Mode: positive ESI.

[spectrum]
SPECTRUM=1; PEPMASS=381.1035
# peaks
• 104.048; 74 C7H6N+
• 105.032; 888 C7H5O+
• 106.064; 70 C7H8N+
• 118.064; 309 C8H8N+
• 128.049; 151 C9H6N+
• 130.064; 174 C9H8N+
• 130.085; 220
• 132.043; 134 C8H6NO+
• 143.060; 165 C9H7N2+
• 144.044; 903 C9H6NO+
• 145.048; 85
• 145.076; 322 C9H9N2+
• 146.060; 119 C9H8NO+
• 156.044; 180 C10H6NO+
• 169.073; 74 C11H9N2+
• 174.055; 74 C10H8NO2+
• 217.062; 138
• 218.096; 72 C16H12N+ (C4H5NO6 lost)
• 220.113; 78 C16H14N+ (C4H3NO6 lost)
• 226.039; 99
• 234.092; 557 C16H12NO+ (C4H5NO5 lost)
• 235.075; 999 C16H11O2+ (C4H6N2O4 lost)
• 236.079; 124
• 236.107; 216 C16H14NO+ (C4H3NO5 lost)
• 243.091; 78 C17H11N2+ (C3H6O6 lost)
• 245.109; 120
• 272.046; 97
• 285.051; 167
• 291.112; 286 C18H15N2O2+ (C2H2O4 lost)
• 301.097; 142 C19H13N2O2+ (CH4O4 lost)
• 303.099; 73
• 335.104; 159 C19H15N2O4+ (CH2O2 lost)
• 341.177; 417
• 363.098; 345 C20H15N2O5+ (H2O lost)
• 363.175; 154
• 381.107; 130 C20H17N2O6+ (precursor)
Result: Tentative composition C20H17N2O6+. This scan alone may not settle the call. Eluted at 387 s.

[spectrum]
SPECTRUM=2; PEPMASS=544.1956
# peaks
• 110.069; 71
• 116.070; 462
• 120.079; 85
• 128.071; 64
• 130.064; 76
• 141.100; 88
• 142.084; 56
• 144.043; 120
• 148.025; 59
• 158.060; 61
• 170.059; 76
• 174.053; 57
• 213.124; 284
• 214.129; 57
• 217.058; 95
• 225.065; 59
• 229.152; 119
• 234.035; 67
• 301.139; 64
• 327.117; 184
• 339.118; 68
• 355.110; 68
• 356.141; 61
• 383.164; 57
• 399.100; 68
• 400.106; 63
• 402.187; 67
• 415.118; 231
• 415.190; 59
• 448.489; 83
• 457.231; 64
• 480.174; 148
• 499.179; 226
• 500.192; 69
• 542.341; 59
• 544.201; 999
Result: Neutral losses: CH3NO to 499.179. Small ions: 116.070 C5H10NO2+. Formula: undetermined. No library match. Eluted at 380 s.

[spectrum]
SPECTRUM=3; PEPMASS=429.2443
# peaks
• 102.053; 158 C4H8NO2+
• 109.062; 186
• 116.069; 75 C5H10NO2+
• 130.049; 106 C5H8NO3+
• 130.064; 153 C9H8N+
• 132.080; 117 C9H10N+
• 144.044; 102 C9H6NO+
• 144.080; 338 C10H10N+
• 146.118; 102 C7H16NO2+
• 148.059; 172 C5H10NO4+
• 149.023; 174 C8H5O3+
• 156.138; 191 C9H18NO+
• 158.084; 749
• 159.088; 163
• 171.092; 665 C11H11N2+
• 172.095; 90
• 184.133; 139 C10H18NO2+
• 199.085; 97 C12H11N2O+
• 208.133; 110 C12H18NO2+
• 210.128; 114 C15H16N+
• 216.160; 178 C11H22NO3+
• 227.155; 980 C15H19N2+
• 228.157; 143
• 236.129; 212
• 248.104; 77 C12H14N3O3+ (C11H19NO lost)
• 267.149; 120 C17H19N2O+ (C6H14N2O3 lost)
• 284.174; 128 C17H22N3O+ (C6H11NO3 lost)
• 288.116; 81
• 298.176; 999
• 299.179; 273
• 312.169; 144 C18H22N3O2+ (C5H11NO2 lost)
• 313.169; 226 C22H21N2+ (CH12N2O4 lost)
• 316.165; 678
• 317.168; 131
• 331.179; 160 C22H23N2O+ (CH10N2O3 lost)
• 429.250; 173 C23H33N4O4+ (precursor)
Result: C23H33N4O4+; most likely C23H32N4O4 as [M+H]+. No structure assigned. Eluted at 395 s.

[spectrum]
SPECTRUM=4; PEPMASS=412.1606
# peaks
• 116.069; 282 C5H10NO2+
• 120.081; 267
• 128.070; 761 C6H10NO2+
• 129.073; 98
• 129.101; 71 C6H13N2O+
• 134.027; 404 C4H8NO2S+
• 144.044; 543 C9H6NO+
• 146.032; 71
• 146.059; 151 C9H8NO+
• 151.085; 65 C8H11N2O+
• 156.079; 67 C11H10N+
• 160.023; 102
• 160.110; 74 C11H14N+
• 168.081; 76
• 168.139; 71 C10H18NO+
• 174.055; 92 C10H8NO2+
• 182.050; 955
• 183.053; 74
• 186.128; 66
• 194.049; 321
• 196.075; 73
• 198.148; 89 C11H20NO2+
• 231.124; 110
• 242.079; 129
• 250.112; 999 C11H16N5S+ (C6H10O5 lost)
• 251.114; 106
• 257.148; 223 C12H21N2O4+ (C5H5N3OS lost)
• 263.081; 91
• 266.128; 302
• 273.133; 84 C14H17N4O2+ (C3H9NO3S lost)
• 273.156; 69
• 362.690; 69
• 386.181; 81
• 388.230; 67
• 397.126; 81
• 412.164; 418 C17H26N5O5S+ (precursor)
Result: C17H26N5O5S+; most likely C17H25N5O5S as [M+H]+. No structure assigned. This scan alone may not settle the call. Eluted at 392 s.
Possible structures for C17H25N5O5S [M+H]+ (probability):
- CSc1nc(NCC=C(C)C)c2ncn(C3OC(CO)C(O)C(O)C3O)c2n1 (in silico) (15%)
- not listed (85%)

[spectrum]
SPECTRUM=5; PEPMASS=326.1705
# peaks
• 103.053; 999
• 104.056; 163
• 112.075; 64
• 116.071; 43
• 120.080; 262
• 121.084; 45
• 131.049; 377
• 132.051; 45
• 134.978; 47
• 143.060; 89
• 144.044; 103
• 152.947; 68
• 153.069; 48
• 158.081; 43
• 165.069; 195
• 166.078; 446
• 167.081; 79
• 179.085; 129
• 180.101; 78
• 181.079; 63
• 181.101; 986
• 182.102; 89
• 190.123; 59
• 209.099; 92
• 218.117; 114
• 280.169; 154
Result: Reads as calcium adduct ion (CaC14H31O4Na+). Eluted at 414 s.

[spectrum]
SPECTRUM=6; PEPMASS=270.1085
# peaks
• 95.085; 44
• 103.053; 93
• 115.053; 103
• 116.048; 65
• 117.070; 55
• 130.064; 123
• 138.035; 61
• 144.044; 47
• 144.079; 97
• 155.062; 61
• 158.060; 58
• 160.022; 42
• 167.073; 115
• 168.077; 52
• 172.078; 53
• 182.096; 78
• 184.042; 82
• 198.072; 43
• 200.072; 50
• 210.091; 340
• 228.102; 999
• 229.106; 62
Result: Reads as calcium adduct ion (CaC10H23O4Na+). Eluted at 402 s.

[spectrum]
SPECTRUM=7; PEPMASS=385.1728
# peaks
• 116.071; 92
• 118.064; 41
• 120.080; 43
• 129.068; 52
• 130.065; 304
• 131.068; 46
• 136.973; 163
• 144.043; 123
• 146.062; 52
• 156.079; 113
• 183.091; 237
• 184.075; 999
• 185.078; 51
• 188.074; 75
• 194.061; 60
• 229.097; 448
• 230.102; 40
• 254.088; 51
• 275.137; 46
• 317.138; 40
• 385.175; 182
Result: Small ions: 130.065 C9H8N+, 116.071 C5H10NO2+. Formula: undetermined. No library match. Eluted at 381 s.

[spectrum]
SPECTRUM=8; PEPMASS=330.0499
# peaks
• 111.984; 199 C4H2NOS+
• 116.048; 73 C8H6N+
• 141.011; 153 C5H5N2OS+ (C10H7NO3 lost)
• 144.044; 999 C9H6NO+ (C6H6N2O3S lost)
• 145.046; 76
• 167.061; 46
• 259.086; 127
• 288.242; 53
Result: [M+H]+ of C15H11N3O4S, probably Indolokine A3, O=C(O)CNC(=O)c1csc(C(=O)c2c[nH]c3ccccc23)n1. Likely class: Carboxylic acids and derivatives. Eluted at 402 s.
Possible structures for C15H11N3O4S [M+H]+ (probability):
- Indolokine A3, O=C(O)CNC(=O)c1csc(C(=O)c2c[nH]c3ccccc23)n1 (76%)
- not listed (24%)

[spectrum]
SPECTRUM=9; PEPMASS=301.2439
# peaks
• 95.085; 77 C7H11+
• 101.105; 96
• 102.036; 41
• 103.053; 128 C8H7+ (C8H26N2O3 lost)
• 105.032; 212 C7H5O+ (C9H28N2O2 lost)
• 116.049; 81 C8H6N+ (C8H27NO3 lost)
• 118.923; 42
• 120.079; 45
• 129.102; 689 C6H13N2O+ (C10H20O2 lost)
• 130.065; 75 C9H8N+ (C7H25NO3 lost)
• 130.086; 999 C6H12NO2+ (C10H21NO lost)
• 131.089; 128
• 134.833; 43
• 134.956; 85
• 144.043; 119
• 147.112; 262 C6H15N2O2+ (C10H18O lost)
• 154.158; 125 C10H20N+ (C6H13NO3 lost)
• 155.142; 90 C10H19O+ (C6H14N2O2 lost)
• 158.096; 44 C11H12N+ (C5H21NO3 lost)
• 159.056; 55
• 174.056; 65
• 180.082; 49
• 192.090; 49
• 200.165; 58 C11H22NO2+ (C5H11NO lost)
• 210.097; 42
• 227.124; 54
• 257.103; 44
• 284.224; 53 C16H30NO3+ (NH3 lost)
• 299.140; 45
• 301.247; 93 C16H33N2O3+ (precursor)
Result: C16H33N2O3+; most likely C16H32N2O3 as [M+H]+. No structure assigned. Likely class: Carboxylic acids and derivatives. This scan alone may not settle the call. Eluted at 411 s.
Possible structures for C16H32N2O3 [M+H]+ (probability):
- Lys-C10:0, CCCCCCCCCC(=O)NC(CCCCN)C(=O)O (29%)
- not listed (71%)

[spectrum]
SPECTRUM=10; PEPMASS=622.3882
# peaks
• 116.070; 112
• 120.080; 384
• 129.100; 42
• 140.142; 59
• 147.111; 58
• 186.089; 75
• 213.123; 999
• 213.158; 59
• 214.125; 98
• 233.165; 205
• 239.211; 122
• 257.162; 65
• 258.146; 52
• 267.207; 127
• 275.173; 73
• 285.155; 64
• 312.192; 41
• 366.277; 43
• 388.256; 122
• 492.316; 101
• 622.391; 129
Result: Small ions: 140.142 C9H18N+, 116.070 C5H10NO2+. Formula: undetermined. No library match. Eluted at 410 s.

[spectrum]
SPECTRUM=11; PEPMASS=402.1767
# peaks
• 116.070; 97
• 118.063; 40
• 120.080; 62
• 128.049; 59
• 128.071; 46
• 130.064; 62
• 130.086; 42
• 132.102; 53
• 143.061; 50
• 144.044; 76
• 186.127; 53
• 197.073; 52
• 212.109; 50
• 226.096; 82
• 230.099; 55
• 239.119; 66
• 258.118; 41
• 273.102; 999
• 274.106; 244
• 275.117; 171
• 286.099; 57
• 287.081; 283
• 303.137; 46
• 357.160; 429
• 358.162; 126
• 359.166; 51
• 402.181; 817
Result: Small ions: 116.070 C5H10NO2+. Candidate ion formulas, none certain: C24H24N3O3+, score 0.09. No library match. Eluted at 383 s.

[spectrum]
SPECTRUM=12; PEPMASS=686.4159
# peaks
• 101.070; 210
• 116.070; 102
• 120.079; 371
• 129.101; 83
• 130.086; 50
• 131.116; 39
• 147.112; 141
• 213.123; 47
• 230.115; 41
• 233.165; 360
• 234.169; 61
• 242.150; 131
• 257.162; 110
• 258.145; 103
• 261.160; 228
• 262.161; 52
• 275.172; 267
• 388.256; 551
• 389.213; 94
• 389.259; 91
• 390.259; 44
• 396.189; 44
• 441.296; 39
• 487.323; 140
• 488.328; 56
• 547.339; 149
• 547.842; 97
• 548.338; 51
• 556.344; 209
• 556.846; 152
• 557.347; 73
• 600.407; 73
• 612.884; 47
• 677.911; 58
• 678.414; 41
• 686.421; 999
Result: Small ions: 116.070 C5H10NO2+, 101.070 C4H9N2O+. Formula: undetermined. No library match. Eluted at 397 s.

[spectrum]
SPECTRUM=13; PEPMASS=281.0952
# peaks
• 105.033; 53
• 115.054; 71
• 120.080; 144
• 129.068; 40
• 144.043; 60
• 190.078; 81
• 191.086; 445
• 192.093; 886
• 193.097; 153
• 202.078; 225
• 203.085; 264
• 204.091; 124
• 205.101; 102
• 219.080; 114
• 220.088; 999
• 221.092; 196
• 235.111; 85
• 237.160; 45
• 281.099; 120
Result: Reads as calcium adduct ion (CaC14H22OCl+). Eluted at 391 s.

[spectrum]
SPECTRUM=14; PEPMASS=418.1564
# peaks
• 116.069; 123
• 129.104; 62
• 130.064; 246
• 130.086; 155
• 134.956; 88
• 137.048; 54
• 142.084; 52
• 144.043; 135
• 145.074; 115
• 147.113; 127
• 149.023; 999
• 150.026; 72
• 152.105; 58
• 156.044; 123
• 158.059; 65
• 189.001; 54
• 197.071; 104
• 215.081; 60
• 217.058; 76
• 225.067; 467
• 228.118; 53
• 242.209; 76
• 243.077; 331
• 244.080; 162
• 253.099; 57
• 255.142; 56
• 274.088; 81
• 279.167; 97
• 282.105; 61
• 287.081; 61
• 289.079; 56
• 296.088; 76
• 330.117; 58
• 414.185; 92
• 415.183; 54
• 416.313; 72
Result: Small ions: 116.069 C5H10NO2+. Candidate ion formulas, none certain: C20H24N3O7+, score 0.12. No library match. Eluted at 400 s.

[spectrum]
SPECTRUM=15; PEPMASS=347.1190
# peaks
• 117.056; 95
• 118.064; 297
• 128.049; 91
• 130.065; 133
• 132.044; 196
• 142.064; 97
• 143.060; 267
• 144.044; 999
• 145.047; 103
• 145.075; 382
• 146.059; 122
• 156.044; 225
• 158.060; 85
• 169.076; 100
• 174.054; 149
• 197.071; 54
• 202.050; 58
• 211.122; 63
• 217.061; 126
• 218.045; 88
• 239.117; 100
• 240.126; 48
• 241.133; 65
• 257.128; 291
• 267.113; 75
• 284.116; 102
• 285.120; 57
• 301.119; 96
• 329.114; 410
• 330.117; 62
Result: Reads as calcium adduct ion (CaC17H25NO2S+). Eluted at 405 s.

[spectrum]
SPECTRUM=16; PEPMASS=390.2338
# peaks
• 98.095; 44 C6H12N+
• 105.069; 107 C8H9+
• 120.080; 313
• 130.064; 77 C9H8N+
• 131.073; 43
• 132.080; 590 C9H10N+
• 133.085; 45
• 188.143; 999 C13H18N+
• 189.146; 129
• 231.149; 132 C14H19N2O+ (C7H13NO3 lost)
• 245.165; 193 C15H21N2O+ (C6H11NO3 lost)
• 273.160; 120 C16H21N2O2+ (C5H11NO2 lost)
• 277.155; 586
• 278.158; 97
• 390.238; 123 C21H32N3O4+ (precursor)
Result: Tentative composition C21H32N3O4+. Eluted at 393 s.

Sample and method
Organism or sample type: Photorhabdus or Xenorhabdus
Instrument: impact
Preparation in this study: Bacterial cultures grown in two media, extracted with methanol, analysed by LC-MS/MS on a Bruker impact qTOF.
Extract: methanol
Material: bacterial culture extract
Method: Bruker impact qTOF LC-MS/MS
Study: PhotoXeno Thai screen
Keywords: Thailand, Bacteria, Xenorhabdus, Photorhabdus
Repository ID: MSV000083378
